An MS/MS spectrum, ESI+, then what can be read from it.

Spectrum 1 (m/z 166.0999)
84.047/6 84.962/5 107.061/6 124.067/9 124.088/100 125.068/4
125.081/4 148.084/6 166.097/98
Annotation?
Ion C8H12N3O+, likely [M+H]+ of C8H11N3O; structure open. RT 7.0 min.

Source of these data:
Species: Homo sapiens
Acquired on: impact
Time: day 12
Extract: ethanol-water (9:1)
Method: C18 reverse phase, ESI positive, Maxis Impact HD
Material: feces
Clinical group: healthy
Title: Malawi Legume Study
